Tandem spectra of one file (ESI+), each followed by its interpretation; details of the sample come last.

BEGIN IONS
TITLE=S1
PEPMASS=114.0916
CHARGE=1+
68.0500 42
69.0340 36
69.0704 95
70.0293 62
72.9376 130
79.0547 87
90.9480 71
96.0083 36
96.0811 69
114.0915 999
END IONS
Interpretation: Ion formula C6H12NO+; adduct and structure open. It comes off at 3.9 min.
Fragment ions: 114.0915: C6H12NO+ precursor; 96.0811: C6H10N+ loss of H2O; 79.0547: C6H7+ loss of H2O + NH3; 70.0293: C3H4NO+ loss of C3H8; 69.0704: C5H9+ loss of CH3NO; 69.0340: C4H5O+ loss of C2H7N; 68.0500: C4H6N+ loss of C2H6O

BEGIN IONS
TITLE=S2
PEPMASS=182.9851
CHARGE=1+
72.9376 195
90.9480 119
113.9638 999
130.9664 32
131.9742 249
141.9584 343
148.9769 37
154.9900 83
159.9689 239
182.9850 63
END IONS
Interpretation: Likely inorganic or metal-containing ion. It comes off at 3.9 min.

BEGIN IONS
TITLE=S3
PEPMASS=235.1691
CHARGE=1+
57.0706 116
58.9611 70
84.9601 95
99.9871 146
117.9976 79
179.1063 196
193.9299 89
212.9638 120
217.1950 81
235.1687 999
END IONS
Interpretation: Ion formula C15H23O2+; adduct and structure open. It comes off at 4.1 min.

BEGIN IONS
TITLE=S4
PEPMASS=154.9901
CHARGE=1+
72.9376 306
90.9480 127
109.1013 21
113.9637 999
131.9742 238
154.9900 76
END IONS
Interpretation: Likely inorganic or metal-containing ion. It comes off at 3.9 min.

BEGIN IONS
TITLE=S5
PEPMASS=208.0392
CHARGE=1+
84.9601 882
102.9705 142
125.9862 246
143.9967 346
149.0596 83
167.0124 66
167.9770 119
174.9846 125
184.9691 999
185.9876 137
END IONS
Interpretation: Reads as calcium adduct ion (CaC7H10N3O2+). It comes off at 4.1 min.

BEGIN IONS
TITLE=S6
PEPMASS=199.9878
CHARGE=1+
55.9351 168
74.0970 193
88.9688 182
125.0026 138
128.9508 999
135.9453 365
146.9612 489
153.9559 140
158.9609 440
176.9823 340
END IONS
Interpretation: Likely inorganic or metal-containing ion. It comes off at 3.9 min.

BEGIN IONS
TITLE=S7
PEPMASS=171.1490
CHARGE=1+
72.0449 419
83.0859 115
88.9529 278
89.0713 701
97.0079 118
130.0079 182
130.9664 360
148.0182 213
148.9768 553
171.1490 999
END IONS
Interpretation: Tentatively 3-Cyclohexyl-1,1-dimethylurea, CN(C)C(=O)NC1CCCCC1 (C9H18N2O, [M+H]+). It comes off at 4.0 min.

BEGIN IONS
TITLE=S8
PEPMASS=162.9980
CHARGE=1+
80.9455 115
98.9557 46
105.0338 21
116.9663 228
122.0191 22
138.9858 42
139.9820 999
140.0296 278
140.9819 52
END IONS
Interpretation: Likely inorganic or metal-containing ion. It comes off at 4.1 min.

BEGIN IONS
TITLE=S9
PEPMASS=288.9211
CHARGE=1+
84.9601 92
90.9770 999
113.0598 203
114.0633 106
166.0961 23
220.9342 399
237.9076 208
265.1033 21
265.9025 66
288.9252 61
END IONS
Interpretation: Likely inorganic or metal-containing ion. It comes off at 3.9 min.

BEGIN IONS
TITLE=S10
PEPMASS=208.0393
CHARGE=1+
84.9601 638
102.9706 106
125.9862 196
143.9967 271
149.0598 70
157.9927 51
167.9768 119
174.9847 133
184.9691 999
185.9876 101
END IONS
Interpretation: Reads as calcium adduct ion (CaC7H10N3O2+). It comes off at 3.9 min.

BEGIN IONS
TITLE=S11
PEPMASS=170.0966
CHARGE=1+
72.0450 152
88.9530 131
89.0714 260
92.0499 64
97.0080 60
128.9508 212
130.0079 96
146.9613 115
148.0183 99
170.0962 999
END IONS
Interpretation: Best ion formula, uncertain: C12H12N+. It comes off at 3.8 min.

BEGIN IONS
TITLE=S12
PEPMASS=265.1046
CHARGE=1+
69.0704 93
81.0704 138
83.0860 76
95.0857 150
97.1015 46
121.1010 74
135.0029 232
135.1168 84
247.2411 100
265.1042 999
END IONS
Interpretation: Low-mass fragments fit 135.1168 C10H15+, 121.1010 C9H13+, 97.1015 C7H13+, 95.0857 C7H11+, 83.0860 C6H11+, 81.0704 C6H9+, 69.0704 C5H9+. It comes off at 4.0 min.

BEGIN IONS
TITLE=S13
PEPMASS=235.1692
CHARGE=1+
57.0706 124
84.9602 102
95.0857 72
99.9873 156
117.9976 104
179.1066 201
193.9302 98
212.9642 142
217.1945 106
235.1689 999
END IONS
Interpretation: Ion formula C15H23O2+; adduct and structure open. It comes off at 3.9 min.

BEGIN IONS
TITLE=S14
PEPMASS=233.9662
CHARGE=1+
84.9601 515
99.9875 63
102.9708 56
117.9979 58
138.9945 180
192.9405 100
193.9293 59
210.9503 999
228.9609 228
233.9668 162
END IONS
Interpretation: Likely inorganic or metal-containing ion. It comes off at 4.2 min.

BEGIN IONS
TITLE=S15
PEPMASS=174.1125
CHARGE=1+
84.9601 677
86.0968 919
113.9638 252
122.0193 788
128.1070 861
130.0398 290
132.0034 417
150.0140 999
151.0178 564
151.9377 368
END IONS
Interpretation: Likely formula C8H15NO3 ([M+H]+, ion C8H16NO3+). Some main peaks are unassigned, so the spectrum may be mixed. It comes off at 4.1 min.

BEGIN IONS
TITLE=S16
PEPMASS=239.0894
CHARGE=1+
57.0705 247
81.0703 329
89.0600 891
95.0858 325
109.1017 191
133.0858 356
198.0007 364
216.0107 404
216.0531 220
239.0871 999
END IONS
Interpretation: Low-mass fragments fit 133.0858 C6H13O3+, 109.1017 C8H13+, 95.0858 C7H11+, 89.0600 C4H9O2+, 81.0703 C6H9+, 57.0705 C4H9+. Often a marker: 133.0858 (polyethylene glycol unit), 89.0600 (polyethylene glycol unit); isomers are possible. It comes off at 4.2 min.

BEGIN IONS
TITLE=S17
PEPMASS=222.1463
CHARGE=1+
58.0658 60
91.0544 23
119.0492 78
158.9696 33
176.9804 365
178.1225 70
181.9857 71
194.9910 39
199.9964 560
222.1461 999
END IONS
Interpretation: Best ion formula, uncertain: C11H21NNaO2+. It comes off at 4.1 min.

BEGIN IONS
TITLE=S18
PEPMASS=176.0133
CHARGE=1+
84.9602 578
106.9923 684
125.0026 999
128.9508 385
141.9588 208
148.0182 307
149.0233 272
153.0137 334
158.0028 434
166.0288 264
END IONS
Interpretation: Precursor loses H2O to 158.0028, CO to 148.0182. It comes off at 4.0 min.

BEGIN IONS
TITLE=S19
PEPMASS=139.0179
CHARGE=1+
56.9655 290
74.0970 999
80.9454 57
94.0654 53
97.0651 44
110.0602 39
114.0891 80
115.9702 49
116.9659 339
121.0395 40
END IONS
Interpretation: Not annotated. It comes off at 3.9 min.

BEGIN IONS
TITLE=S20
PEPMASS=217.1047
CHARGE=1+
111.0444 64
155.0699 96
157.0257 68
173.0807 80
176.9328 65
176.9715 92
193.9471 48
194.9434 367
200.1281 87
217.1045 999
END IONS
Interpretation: Best ion formula, uncertain: C8H18NaO5+. This spectrum alone may not be enough to confirm it. It comes off at 4.0 min.

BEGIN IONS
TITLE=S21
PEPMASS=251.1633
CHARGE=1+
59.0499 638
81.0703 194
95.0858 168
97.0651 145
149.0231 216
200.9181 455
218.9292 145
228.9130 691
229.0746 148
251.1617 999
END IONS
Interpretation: Low-mass fragments fit 97.0651 C6H9O+, 95.0858 C7H11+, 81.0703 C6H9+, 59.0499 C3H7O+. It comes off at 4.2 min.

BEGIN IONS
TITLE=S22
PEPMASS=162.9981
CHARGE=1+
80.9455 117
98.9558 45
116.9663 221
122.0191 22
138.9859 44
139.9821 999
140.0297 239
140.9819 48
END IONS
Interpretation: Likely inorganic or metal-containing ion. It comes off at 3.9 min.

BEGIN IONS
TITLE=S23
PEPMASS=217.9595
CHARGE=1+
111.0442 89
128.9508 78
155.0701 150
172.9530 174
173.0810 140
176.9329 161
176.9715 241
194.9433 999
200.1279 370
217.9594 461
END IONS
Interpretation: Likely inorganic or metal-containing ion. It comes off at 4.0 min.

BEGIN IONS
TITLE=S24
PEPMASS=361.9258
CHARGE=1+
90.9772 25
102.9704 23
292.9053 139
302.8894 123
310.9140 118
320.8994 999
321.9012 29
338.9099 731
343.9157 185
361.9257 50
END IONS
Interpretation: Likely inorganic or metal-containing ion. It comes off at 4.0 min.

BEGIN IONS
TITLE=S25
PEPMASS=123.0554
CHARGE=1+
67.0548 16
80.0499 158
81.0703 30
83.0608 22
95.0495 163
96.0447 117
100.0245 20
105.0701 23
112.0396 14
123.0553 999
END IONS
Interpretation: Ion formula C6H7N2O+; adduct and structure open. It comes off at 3.9 min.
Fragment ions: 123.0553: C6H7N2O+ precursor; 96.0447: C5H6NO+ loss of HCN; 80.0499: C5H6N+ loss of HNCO; 67.0548: C5H7+ loss of CN2O

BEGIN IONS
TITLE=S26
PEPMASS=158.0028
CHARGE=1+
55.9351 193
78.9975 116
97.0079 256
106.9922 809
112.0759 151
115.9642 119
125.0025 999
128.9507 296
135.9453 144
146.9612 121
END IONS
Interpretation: No annotation. It comes off at 3.9 min.

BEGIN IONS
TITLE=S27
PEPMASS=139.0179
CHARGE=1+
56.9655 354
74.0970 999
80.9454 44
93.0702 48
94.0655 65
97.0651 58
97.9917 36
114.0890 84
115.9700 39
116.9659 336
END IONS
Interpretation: Unknown. It comes off at 4.0 min.

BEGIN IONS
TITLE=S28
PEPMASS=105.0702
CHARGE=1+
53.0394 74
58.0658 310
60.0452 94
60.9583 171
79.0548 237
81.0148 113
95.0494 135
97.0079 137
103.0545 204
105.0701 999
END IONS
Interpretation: Low-mass fragments fit 103.0545 C8H7+, 79.0548 C6H7+. It comes off at 4.0 min.

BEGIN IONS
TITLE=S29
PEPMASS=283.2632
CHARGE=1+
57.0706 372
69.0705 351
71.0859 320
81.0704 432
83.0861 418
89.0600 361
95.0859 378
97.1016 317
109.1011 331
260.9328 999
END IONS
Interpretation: Ion formula C18H35O2+; adduct and structure open. It comes off at 4.0 min.
Fragment ions: 109.1011: C8H13+; 97.1016: C7H13+; 95.0859: C7H11+; 83.0861: C6H11+; 81.0704: C6H9+; 71.0859: C5H11+; 69.0705: C5H9+; 57.0706: C4H9+

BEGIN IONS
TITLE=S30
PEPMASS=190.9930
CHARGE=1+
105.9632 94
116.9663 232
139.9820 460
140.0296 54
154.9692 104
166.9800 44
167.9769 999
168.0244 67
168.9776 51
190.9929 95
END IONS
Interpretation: Likely inorganic or metal-containing ion. It comes off at 4.1 min.

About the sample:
Mass spectrometer: Q Exactive
Preparation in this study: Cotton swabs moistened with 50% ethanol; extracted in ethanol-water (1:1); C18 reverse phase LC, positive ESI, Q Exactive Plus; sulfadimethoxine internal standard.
Run details: method: C18 positive ESI Q Exactive Plus; run type: standard
Data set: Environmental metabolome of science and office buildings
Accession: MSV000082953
